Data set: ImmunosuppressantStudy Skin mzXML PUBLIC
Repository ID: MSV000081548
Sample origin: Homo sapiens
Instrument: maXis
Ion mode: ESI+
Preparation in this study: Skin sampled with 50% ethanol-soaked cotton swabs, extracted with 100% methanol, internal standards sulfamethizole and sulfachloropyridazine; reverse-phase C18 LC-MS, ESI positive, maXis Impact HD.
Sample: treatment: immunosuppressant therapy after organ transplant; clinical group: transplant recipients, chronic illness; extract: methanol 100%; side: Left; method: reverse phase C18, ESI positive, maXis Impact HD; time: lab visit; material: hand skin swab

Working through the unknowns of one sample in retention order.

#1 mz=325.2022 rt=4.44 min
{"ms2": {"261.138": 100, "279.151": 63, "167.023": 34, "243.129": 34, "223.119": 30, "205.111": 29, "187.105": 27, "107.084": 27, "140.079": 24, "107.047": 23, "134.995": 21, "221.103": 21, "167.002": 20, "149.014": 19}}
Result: No annotation.

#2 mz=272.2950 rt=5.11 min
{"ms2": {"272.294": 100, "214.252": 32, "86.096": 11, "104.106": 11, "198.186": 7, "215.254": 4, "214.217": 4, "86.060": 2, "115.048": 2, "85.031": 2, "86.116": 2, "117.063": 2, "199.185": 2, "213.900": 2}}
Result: Ion formula probably C17H38NO+. Estimated probability 0.90.
Peaks:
- m/z 86.096 C5H12N+ (C12H26O lost)
- m/z 104.106 C5H14NO+ (C12H24 lost)
- m/z 214.217 C13H28NO+ (C4H10 lost)
- m/z 214.252 C14H32N+ (C3H6O lost)
- m/z 272.294 precursor

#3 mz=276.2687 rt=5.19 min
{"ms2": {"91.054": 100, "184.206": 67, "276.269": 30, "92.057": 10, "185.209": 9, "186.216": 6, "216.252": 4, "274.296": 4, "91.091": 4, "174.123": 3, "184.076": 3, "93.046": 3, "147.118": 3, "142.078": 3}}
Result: By mass alone: 91.054 C7H7+. Possible markers: 91.054 (benzyl or tropylium). Candidate ion formulas, none certain: C19H34N+ (score 0.33, explains 38%).
